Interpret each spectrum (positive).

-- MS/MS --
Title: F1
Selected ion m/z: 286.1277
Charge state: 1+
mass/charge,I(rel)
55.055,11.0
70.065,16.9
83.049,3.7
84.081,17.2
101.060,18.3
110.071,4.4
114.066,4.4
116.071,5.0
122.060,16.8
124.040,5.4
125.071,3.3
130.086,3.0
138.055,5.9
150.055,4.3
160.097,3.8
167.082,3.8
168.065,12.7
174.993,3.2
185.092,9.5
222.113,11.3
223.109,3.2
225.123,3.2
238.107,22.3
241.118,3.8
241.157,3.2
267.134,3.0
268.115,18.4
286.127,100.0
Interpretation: Mass differences fit CH2O2 + H2O to 222.113, C8H13NO5 to 83.049. Small ions: 168.065 C8H10NO3+, 167.082 C8H11N2O2+, 160.097 C7H14NO3+, 138.055 C7H8NO2+, 130.086 C6H12NO2+, 125.071 C6H9N2O+, 124.040 C6H6NO2+, 122.060 C7H8NO+, 116.071 C5H10NO2+, 110.071 C5H8N3+, 101.060 C5H9O2+, 84.081 C5H10N+, 83.049 C5H7O+, 70.065 C4H8N+, 55.055 C4H7+. RT = 0.4 min

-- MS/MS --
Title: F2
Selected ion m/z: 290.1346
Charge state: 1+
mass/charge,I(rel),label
70.065,5.3,C4H8N+
84.081,9.4,C5H10N+
86.060,3.6,C4H8NO+
87.044,5.8,C4H7O2+
99.044,1.6,
101.060,1.9,
114.066,3.5,C4H8N3O+
116.071,2.1,C5H10NO2+
128.070,4.4,C6H10NO2+
129.102,1.6,
130.087,1.9,
144.066,3.8,C6H10NO3+
146.082,1.8,
146.092,12.7,C5H12N3O2+
159.028,50.4,C4H5N3O4+•
174.038,13.3,
175.001,5.3,
200.103,12.1,C8H14N3O3+
212.103,1.6,
272.125,9.1,C11H18N3O5+
290.134,100.0,precursor
Interpretation: Ion formula probably C11H20N3O6+. A better scan would help confirm this. RT = 0.3 min

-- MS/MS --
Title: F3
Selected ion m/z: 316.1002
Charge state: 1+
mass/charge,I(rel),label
60.045,1.9,C2H6NO+
70.066,10.5,C4H8N+
72.081,2.7,C4H10N+
84.081,10.6,C5H10N+
86.097,2.5,C5H12N+
94.066,1.9,C6H8N+
101.060,2.1,C5H9O2+
114.066,3.5,
116.071,3.4,C5H10NO2+
121.029,1.6,C7H5O2+
128.071,3.5,C6H10NO2+
130.050,1.8,C5H8NO3+
130.087,1.9,C6H12NO2+
137.166,1.7,
138.055,3.0,C7H8NO2+
148.037,3.3,C6H7NNaO2+
156.077,2.1,
174.991,2.1,
179.035,1.5,
202.142,1.7,
208.058,7.3,C8H11NNaO4+
221.167,1.9,
226.069,29.5,C8H13NNaO5+
244.079,20.9,C8H15NNaO6+
266.781,1.8,
298.091,3.4,C11H17NNaO7+
298.125,2.3,
316.101,100.0,precursor
Interpretation: Likely N-Acetylmuramic Acid, CC(=O)NC1C(O)OC(CO)C(O)C1OC(C)C(=O)O (C11H19NO8, [M+Na]+). RT = 0.4 min.
Chance of each structure for C11H19NO8 [M+Na]+: N-Acetylmuramic Acid, CC(=O)NC1C(O)OC(CO)C(O)C1OC(C)C(=O)O (90%); other (10%)

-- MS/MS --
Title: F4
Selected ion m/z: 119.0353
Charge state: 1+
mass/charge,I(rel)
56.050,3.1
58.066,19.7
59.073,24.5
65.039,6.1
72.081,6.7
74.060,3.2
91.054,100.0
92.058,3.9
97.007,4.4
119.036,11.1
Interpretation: Ion formula C5H3N4+; adduct and structure open. Another ion of the same compound would help confirm this. RT = 0.4 min

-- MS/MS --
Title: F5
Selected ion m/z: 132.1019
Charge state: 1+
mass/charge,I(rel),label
72.937,13.1,
86.097,81.5,C5H12N+
87.026,5.4,
87.055,3.4,
90.055,100.0,C3H8NO2+
90.903,4.1,
90.948,4.7,
113.964,6.8,
Interpretation: [M+H]+ of C6H13NO2; a weak lead is Leucine, CC(C)CC(N)C(=O)O or something close to it. Likely class: Carboxylic acids and derivatives. RT = 0.4 min.
Chance of each structure for C6H13NO2 [M+H]+: Leucine, CC(C)CC(N)C(=O)O (54%); Isoleucine, CCC(C)C(N)C(=O)O (6%); other (40%)

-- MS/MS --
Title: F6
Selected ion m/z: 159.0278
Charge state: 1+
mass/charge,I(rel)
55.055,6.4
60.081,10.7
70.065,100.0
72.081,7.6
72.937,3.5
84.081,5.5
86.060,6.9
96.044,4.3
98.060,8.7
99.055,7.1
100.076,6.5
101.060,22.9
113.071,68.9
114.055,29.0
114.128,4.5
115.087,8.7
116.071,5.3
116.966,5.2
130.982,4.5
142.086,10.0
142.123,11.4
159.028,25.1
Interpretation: Small ions: 55.055 C4H7+. RT = 0.4 min

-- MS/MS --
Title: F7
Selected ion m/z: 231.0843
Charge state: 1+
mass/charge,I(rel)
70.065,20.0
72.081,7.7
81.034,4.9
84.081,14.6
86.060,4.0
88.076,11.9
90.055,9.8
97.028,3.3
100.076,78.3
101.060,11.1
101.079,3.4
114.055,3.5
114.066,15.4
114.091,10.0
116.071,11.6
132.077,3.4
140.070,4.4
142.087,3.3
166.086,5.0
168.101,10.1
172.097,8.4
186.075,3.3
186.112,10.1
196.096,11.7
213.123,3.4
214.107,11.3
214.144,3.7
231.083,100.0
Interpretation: Small ions: 114.066 C4H8N3O+, 101.060 C5H9O2+, 100.076 C5H10NO+, 90.055 C3H8NO2+, 88.076 C4H10NO+, 86.060 C4H8NO+, 84.081 C5H10N+, 81.034 C5H5O+, 72.081 C4H10N+, 70.065 C4H8N+. RT = 0.3 min

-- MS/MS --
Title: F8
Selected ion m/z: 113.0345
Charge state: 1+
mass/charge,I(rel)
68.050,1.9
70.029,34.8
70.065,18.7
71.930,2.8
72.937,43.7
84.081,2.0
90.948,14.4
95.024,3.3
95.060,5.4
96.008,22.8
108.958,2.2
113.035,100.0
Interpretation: Likely Uracil, O=c1cc[nH]c(=O)[nH]1 (C4H4N2O2, [M+H]+). RT = 0.3 min

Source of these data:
Organism or sample type: Rattus
Instrument: Q Exactive
Preparation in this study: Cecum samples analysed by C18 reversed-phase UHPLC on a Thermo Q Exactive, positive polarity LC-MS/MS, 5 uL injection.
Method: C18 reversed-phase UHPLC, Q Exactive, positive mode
Material: cecum
Study: SEED - Rat Cecum
